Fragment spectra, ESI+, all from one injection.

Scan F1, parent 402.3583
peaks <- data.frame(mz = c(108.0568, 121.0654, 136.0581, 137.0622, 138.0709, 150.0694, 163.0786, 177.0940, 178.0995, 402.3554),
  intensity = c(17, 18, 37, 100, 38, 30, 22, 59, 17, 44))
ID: Low-mass fragments fit 121.0654 C8H9O+. Observed at 14.4 min.

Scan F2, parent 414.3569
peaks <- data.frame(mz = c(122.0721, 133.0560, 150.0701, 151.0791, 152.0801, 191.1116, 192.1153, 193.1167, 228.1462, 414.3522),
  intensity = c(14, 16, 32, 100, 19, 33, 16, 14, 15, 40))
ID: Unassigned. Observed at 14.2 min.

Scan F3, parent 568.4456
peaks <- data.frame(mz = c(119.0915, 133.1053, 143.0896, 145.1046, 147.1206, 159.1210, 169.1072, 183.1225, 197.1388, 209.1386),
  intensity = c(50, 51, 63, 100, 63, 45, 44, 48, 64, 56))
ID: Not annotated. Observed at 13.4 min.

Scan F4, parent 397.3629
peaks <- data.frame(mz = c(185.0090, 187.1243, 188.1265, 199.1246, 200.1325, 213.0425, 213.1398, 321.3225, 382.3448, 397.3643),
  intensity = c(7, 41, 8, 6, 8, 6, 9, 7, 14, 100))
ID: No annotation. Observed at 15.4 min.

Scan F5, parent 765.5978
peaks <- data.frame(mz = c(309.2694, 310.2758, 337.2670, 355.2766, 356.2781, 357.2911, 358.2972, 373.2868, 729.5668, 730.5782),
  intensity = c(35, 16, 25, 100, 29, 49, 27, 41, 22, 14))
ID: No annotation. Observed at 12.8 min.

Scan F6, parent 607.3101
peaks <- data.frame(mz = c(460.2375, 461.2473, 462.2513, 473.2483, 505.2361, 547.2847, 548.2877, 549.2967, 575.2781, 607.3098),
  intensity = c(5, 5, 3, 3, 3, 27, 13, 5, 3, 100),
  label = c(NA, "C24H38NaO7+", NA, NA, "C25H38NaO9+", "C28H44NaO9+ (loss of C2H4O2)", NA, NA, "C29H44NaO10+ (loss of CH4O)", "C30H48NaO11+ precursor"))
ID: Best ion formula, uncertain: C30H48NaO11+. Estimated probability 0.65. Observed at 13.2 min.
Possible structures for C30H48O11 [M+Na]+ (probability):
klysimplexin O, CCCC(=O)OC1(C)CCC(OC(C)=O)C(C)(O)CC2OC1C1C(C(C)C)C(OC(C)=O)C(OC(C)=O)C(C)(O)C21: 0.13
CCCC(=O)OC1C(C(C)C)C2C3OC(CC(C)(O)C(OC(C)=O)CCC3(C)OC(C)=O)C2C(C)(O)C1OC(C)=O (in silico): 0.07
something else: 0.80

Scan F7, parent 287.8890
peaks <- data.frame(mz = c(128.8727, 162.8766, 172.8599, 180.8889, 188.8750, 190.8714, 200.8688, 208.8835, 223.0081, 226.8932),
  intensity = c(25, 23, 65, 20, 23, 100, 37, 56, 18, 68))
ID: Likely inorganic or metal-containing ion. Estimated probability 0.80. Observed at 16.8 min.

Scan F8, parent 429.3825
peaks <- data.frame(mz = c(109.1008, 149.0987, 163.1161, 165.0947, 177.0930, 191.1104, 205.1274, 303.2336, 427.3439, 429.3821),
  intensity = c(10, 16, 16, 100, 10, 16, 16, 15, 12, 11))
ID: Low-mass fragments fit 109.1008 C8H13+. Observed at 14.3 min.

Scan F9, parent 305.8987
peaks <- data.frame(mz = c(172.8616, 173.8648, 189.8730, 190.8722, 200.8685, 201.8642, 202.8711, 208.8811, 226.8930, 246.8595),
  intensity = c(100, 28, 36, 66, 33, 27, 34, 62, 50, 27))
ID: Likely inorganic or metal-containing ion. Estimated probability 0.80. Observed at 16.8 min.

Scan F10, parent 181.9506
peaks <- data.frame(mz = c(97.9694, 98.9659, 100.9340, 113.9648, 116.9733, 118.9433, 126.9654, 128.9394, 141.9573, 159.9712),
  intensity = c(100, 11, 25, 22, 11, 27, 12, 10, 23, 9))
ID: Likely inorganic or metal-containing ion. Estimated probability 0.80. Observed at 16.5 min.

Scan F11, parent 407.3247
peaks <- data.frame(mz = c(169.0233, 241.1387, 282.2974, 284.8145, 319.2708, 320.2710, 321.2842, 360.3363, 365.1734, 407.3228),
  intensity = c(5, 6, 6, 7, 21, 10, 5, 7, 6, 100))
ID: Low-mass fragments fit 169.0233 C6H5N2O4+. Observed at 13.7 min.

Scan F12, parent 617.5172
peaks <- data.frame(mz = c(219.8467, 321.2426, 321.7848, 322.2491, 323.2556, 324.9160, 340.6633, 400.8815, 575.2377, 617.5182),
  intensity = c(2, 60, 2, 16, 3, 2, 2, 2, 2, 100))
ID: Candidate ion formulas, none certain: C39H69O5+, score 0.13. Observed at 15.7 min.

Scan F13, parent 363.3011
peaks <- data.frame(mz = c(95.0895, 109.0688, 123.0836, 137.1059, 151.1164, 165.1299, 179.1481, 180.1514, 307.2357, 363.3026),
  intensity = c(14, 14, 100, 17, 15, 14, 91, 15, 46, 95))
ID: No confident match or formula. Observed at 13.3 min.

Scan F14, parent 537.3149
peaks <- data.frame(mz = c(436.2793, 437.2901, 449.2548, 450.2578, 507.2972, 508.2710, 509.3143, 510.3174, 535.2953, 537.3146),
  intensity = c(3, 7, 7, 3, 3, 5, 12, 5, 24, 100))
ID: Candidate ion formulas, none certain: C26H46N2NaO8+, score 0.08. Observed at 12.5 min.

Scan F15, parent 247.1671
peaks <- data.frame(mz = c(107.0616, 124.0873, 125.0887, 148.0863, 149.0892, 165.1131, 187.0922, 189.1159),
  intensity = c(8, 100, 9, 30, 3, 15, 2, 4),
  label = c(NA, "C6H10N3+", NA, "C8H10N3+ (loss of C4H9N3)", NA, "C8H13N4+ (loss of C4H6N2)", NA, NA))
ID: Best ion formula, uncertain: C12H19N6+. Estimated probability 0.74. Observed at 16.2 min.

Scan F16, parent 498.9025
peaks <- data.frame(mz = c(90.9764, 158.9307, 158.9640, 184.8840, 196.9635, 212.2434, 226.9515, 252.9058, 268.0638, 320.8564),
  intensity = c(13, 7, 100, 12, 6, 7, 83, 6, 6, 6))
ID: Likely inorganic or metal-containing ion. This scan alone may not settle the call. Estimated probability 0.76. Observed at 16.2 min.

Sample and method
Listed for the study as a whole: Homo sapiens, Rattus norvegicus
Instrument: maXis
Preparation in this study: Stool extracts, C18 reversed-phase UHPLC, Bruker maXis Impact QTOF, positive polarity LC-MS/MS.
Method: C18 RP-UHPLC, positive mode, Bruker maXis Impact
Material: stool
Project: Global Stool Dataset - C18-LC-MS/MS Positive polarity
